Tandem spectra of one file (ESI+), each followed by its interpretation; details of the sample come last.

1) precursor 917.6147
259.170 (889) = C17H23O2+, 415.174 (9999) = C30H23O2+, 416.178 (2378), 471.236 (8734) = C34H31O2+,
472.240 (2622), 527.299 (9145) = C31H43O7+, 528.304 (2934), 563.228 (2502) = C32H35O9+,
564.231 (892), 581.238 (2636) = C32H37O10+, 619.290 (1509) = C36H43O9+, 637.302 (1240) = C36H45O10+,
675.354 (1488) = C40H51O9+, 731.417 (1394) = C44H59O9+ (C12H26O lost)
Which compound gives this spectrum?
[M+H]+ of C56H84O10; best candidate, uncertain: CC(C)(C)c1cc(CCC(=O)OCC(CO)(COC(=O)CCc2cc(C(C)(C)C)c(O)c(C(C)(C)C)c2)COC(=O)CCc2cc(C(C)(C)C)c(O)c(C(C)(C)C)c2)cc(C(C)(C)C)c1O. A better scan would help confirm this. Observed at 8.7 min.
Structure candidates for C56H84O10 [M+H]+, most likely first: CC(C)(C)c1cc(CCC(=O)OCC(CO)(COC(=O)CCc2cc(C(C)(C)C)c(O)c(C(C)(C)C)c2)COC(=O)CCc2cc(C(C)(C)C)c(O)c(C(C)(C)C)c2)cc(C(C)(C)C)c1O: 0.66 | something else: 0.34

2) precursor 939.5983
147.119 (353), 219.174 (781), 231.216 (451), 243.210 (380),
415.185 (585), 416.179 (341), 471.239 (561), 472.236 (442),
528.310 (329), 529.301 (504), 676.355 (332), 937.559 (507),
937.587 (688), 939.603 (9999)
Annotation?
Tentative composition C56H84NaO10+. This ion alone may not settle the call. Observed at 8.7 min.

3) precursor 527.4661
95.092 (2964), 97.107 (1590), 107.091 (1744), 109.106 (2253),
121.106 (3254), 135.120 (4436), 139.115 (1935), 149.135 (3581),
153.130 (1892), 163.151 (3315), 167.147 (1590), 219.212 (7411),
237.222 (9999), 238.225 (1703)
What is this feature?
Tentative composition C32H63O5+. This ion alone may not settle the call. Some main peaks are unassigned, so the spectrum may be mixed. Observed at 8.7 min.

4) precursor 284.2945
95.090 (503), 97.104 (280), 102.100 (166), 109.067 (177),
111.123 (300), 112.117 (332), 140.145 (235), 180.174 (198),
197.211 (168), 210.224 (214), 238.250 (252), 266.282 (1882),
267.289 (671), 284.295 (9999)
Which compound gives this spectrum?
Ion formula C18H38NO+; adduct and structure open. Observed at 8.5 min.

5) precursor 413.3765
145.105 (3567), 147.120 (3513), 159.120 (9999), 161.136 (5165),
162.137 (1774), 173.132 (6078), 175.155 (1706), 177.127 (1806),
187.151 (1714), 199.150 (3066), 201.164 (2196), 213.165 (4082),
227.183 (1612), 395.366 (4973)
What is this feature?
No formula scored well. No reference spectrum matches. Observed at 8.5 min.

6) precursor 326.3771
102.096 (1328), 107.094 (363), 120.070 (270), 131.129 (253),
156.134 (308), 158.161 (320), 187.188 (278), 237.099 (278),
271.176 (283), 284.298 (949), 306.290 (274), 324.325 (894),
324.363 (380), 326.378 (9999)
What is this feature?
Tentative composition C22H48N+. A better scan would help confirm this. Observed at 8.6 min.

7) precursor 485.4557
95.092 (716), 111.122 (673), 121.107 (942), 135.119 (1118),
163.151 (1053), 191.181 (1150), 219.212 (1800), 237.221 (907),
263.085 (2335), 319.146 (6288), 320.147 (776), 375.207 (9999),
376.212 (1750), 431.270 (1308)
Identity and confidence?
Ion C30H61O4+, likely [M+H]+ of C30H60O4; structure open. Some main peaks are unassigned, so the spectrum may be mixed. Observed at 8.6 min.

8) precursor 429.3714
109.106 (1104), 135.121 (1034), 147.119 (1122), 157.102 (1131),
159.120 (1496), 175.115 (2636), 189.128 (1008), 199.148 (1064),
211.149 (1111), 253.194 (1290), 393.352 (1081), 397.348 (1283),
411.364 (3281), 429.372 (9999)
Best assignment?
Ion formula C29H49O2+; adduct and structure open. A better scan would help confirm this. Observed at 8.6 min.

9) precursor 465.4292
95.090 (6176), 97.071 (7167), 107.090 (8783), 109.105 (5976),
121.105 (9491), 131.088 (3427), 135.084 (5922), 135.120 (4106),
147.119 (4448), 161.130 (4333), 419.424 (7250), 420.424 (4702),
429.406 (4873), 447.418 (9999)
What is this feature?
Tentative composition C30H57O3+. Some main peaks are unassigned, so the spectrum may be mixed. Observed at 8.9 min.

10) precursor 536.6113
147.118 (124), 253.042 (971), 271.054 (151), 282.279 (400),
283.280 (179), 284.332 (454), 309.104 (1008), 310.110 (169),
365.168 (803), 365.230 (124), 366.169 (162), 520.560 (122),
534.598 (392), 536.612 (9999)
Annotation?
Ion C37H78N+, likely [M]+ of C37H78N; structure open. Observed at 8.8 min.

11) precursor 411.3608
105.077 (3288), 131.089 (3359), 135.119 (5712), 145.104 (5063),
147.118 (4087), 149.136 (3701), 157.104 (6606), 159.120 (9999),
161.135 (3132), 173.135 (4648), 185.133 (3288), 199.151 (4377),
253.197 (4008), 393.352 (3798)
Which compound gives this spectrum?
Tentative composition C29H47O+. This ion alone may not settle the call. Some main peaks are unassigned, so the spectrum may be mixed. Observed at 8.6 min.

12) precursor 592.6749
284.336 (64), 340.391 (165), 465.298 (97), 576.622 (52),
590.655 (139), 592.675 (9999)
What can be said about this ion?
Tentative composition C41H86N+. Observed at 8.6 min.

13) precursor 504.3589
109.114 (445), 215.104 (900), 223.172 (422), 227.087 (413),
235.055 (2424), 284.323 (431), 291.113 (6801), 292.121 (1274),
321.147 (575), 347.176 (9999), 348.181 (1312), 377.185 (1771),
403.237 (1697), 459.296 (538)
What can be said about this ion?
Tentative composition C30H51NO3P+. A better scan would help confirm this. Observed at 8.5 min.

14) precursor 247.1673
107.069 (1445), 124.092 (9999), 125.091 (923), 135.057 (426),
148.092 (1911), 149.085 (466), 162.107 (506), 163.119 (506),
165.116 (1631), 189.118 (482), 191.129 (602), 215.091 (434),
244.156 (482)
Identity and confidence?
Tentative composition C12H19N6+. This spectrum alone may not be enough to confirm it. Some main peaks are unassigned, so the spectrum may be mixed. Observed at 8.7 min.

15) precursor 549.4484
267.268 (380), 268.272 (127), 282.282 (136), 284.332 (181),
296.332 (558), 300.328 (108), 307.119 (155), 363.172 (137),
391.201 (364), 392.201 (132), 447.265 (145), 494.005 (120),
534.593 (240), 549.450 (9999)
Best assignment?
Tentative composition C32H62NaO5+. This ion alone may not settle the call. Observed at 8.7 min.

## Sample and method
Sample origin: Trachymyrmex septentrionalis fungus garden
MS platform: maXis
Sample metadata: treatment: Trichoderma sp. JKS1884; extract: dichloromethane:methanol 2:1; time: day 4; material: fungus garden
Dataset: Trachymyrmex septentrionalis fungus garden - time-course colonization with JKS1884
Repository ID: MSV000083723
